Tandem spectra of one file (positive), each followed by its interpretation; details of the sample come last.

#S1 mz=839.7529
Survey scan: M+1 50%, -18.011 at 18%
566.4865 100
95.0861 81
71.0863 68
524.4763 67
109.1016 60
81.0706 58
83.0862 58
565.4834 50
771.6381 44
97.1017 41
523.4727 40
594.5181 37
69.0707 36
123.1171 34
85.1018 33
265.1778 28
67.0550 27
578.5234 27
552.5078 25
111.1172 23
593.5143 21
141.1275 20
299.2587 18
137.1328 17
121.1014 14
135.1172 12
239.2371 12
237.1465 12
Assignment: Best ion formula, uncertain: C51H100NO7+. What was isolated is the M+1 isotope of that ion. Elutes at 17.2 min. CE 27.5.

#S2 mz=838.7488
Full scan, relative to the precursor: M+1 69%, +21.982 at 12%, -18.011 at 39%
565.4833 100 = C35H65O5+
523.4729 73 = C33H63O4+
95.0861 58 = C7H11+
71.0863 46 = C5H11+
770.6354 43
81.0706 40 = C6H9+
109.1016 39 = C8H13+
97.1017 36 = C7H13+
593.5146 35 = C37H69O5+
83.0862 34 = C6H11+
551.5041 30 = C35H67O4+
85.1018 27 = C6H13+
123.1171 27
69.0707 24 = C5H9+
577.5194 24 = C37H69O4+
111.1172 18 = C8H15+
67.0550 17 = C5H7+
299.2585 16 = C18H35O3+
141.1276 15 = C9H17O+
313.2738 12
121.1015 12
137.1326 12 = C10H17+
239.2370 11 = C16H31O+
253.2528 11 = C17H33O+
226.9517 10
135.1171 9
211.2057 9 = C14H27O+
549.4884 9 = C35H65O4+
Assignment: Best ion formula, uncertain: C51H100NO7+. Elutes at 17.2 min. CE 27.5.

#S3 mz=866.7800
95.0860 100 = C7H11+
81.0705 94 = C6H9+
121.1014 69
109.1015 66 = C8H13+
577.5194 64 = C37H69O4+
67.0550 63 = C5H7+
135.1170 52
575.5037 52
83.0861 51 = C6H11+
549.4883 46 = C35H65O4+
69.0706 40 = C5H9+
545.4569 39
93.0704 37 = C7H9+
97.1016 37 = C7H13+
123.1171 36
107.0859 32 = C8H11+
119.0858 30 = C9H11+
91.0547 28 = C7H7+
133.1013 28 = C10H13+
105.0703 24 = C8H9+
149.1326 24 = C11H17+
79.0549 23 = C6H7+
161.1325 22 = C12H17+
203.1795 19 = C15H23+
71.0862 19 = C5H11+
131.0857 18 = C10H11+
571.4725 18
147.1169 18 = C11H15+
Assignment: Best ion formula, uncertain: C53H104NO7+. The spectrum may be mixed. Elutes at 17.1 min. CE 27.5.

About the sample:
Source: Homo sapiens
Mass spectrometer: Thermo Q Exactive Orbitrap
Clinical group: healthy
Extract: hexane phase (neutral lipids)
Material: adipose tissue
Run details: chromatography: Reversed phase; Thermo Accucore C18 (150 x 2.1mm,2.6um); extraction phase: HEX; sample source: Gluteal WAT
Study: Lipidomic analysis of human abdominal and gluteal white adipose tissue depots
Repository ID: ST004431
